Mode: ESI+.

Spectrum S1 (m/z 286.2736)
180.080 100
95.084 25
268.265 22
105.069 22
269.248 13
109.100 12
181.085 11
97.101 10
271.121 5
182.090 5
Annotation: Best ion formula, uncertain: C17H36NO2+. Much of the strong signal is not assigned to this ion. It comes off at 11.2 min.

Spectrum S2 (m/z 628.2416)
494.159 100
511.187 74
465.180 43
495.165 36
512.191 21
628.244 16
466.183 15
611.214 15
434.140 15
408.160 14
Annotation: Precursor loses NH3 to 611.214. Formula candidates: C25H42NO17+, score 0.48; C31H38N3O11+, score 0.10. It comes off at 8.1 min.

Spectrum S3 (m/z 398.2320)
257.211 100 C15H29O3+
258.215 20
226.217 14 C14H28NO+
95.084 10 C7H11+
155.009 9 C3H8O5P+
227.221 7
183.172 6 C12H23O+
126.054 6 C6H8NO2+
144.065 5 C6H10NO3+
337.176 5 C15H30O6P+ (C2H7NO lost)
Annotation: Likely the lipid LPE 12:0 (C17H36NO7P, [M+H]+). This scan alone may not settle the call. Estimated probability 0.75. It comes off at 8.5 min.

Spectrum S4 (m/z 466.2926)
325.274 100 C20H37O3+
326.278 19
294.279 12 C19H36NO+
216.063 5
155.010 4
97.100 4
95.084 3
251.237 3
466.294 3 precursor
98.983 3
Annotation: Tentatively the lipid LPE 17:1 (C22H44NO7P, [M+H]+). Estimated probability 0.55. It comes off at 10.3 min.

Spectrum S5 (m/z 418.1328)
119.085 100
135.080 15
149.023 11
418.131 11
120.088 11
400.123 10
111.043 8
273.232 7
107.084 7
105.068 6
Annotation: Formula candidates: C21H25ClN3O2S+, score 0.11. It comes off at 8.9 min.

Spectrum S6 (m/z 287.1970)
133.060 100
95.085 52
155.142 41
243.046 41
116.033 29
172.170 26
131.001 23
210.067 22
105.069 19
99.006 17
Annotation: Low-mass fragments fit 116.033 C4H6NO3+. Formula candidates: C14H27N2O4+, score 0.28. It comes off at 7.6 min.

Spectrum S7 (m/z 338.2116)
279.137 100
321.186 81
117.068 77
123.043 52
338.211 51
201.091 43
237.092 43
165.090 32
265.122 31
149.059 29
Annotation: Precursor loses NH3 to 321.186, C3H9N to 279.137. Formula candidates: C22H28NO2+, score 0.74. The first would be C22H27NO2 as [M+H]+. If C22H28NO2+: fragments: 321.186 C22H25O2+, 279.137 C19H19O2+, 265.122 C18H17O2+, 237.092 C16H13O2+, 201.091 C13H13O2+, 165.090 C10H13O2+, 149.059 C9H9O2+, 123.043 C7H7O2+, 117.068 C9H9+. It comes off at 7.2 min.

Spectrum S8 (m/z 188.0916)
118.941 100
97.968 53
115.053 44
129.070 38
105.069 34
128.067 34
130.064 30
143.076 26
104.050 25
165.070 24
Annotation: No annotation. It comes off at 7.3 min.

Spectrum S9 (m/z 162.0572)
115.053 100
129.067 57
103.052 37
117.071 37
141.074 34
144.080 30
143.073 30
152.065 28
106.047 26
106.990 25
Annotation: Unassigned. It comes off at 7.4 min.

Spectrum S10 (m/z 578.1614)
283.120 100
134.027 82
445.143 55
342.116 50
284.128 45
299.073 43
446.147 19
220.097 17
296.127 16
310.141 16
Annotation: Formula candidates: C22H32N3O13S+, score 0.15. It comes off at 7.2 min.

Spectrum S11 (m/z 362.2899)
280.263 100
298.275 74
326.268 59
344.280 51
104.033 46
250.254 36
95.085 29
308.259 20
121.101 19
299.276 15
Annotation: Precursor loses H2O to 344.280, 2 H2O to 326.268, 3 H2O to 308.259, CH2O2 + H2O to 298.275. Formula candidates: C19H40NO5+, score 0.87. The first would be C19H39NO5 as [M+H]+. If C19H40NO5+: assigned ions: 344.280 C19H38NO4+, 326.268 C19H36NO3+, 308.259 C19H34NO2+, 298.275 C18H36NO2+, 280.263 C18H34NO+, 250.254 C17H32N+, 121.101 C9H13+, 104.033 C3H6NO3+, 95.085 C7H11+. It comes off at 7.7 min.

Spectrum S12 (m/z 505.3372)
245.184 100 C12H25N2O3+
261.161 98
233.165 86 C14H21N2O+
120.079 83
116.071 57 C5H10NO2+
503.202 56
234.169 50 C11H24NO4+
229.154 39 C11H21N2O3+
283.129 33 C13H19N2O5+
146.058 32 C9H8NO+
Annotation: Likely formula C27H44N4O5 ([M+H]+, ion C27H45N4O5+). This scan alone may not settle the call. Estimated probability 0.89. It comes off at 7.2 min.

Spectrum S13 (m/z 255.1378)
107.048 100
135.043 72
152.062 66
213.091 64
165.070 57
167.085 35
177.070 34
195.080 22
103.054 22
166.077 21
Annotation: Reads as calcium adduct ion (CaC14H24Na+). Estimated probability 0.52. It comes off at 8.8 min.

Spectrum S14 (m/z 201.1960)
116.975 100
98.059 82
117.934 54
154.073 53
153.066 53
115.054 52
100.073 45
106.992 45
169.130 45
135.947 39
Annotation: Not annotated. It comes off at 8.9 min.

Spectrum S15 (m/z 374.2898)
310.275 100 C19H36NO2+ (CH2O2 + H2O lost)
109.100 67 C8H13+
292.264 49 C19H34NO+ (CH6O4 lost)
104.034 39 C3H6NO3+
374.290 35 precursor
280.266 34
328.283 31 C19H38NO3+ (CH2O2 lost)
356.278 28 C20H38NO4+ (H2O lost)
293.271 22
352.375 21
Annotation: Best ion formula, uncertain: C20H40NO5+. Estimated probability 0.86. It comes off at 8.2 min.

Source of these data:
Organism: Photorhabdus or Xenorhabdus
MS platform: impact
Preparation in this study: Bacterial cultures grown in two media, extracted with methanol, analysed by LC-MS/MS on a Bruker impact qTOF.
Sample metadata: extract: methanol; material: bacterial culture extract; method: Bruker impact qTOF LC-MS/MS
Project: PhotoXeno Thai screen
Accession: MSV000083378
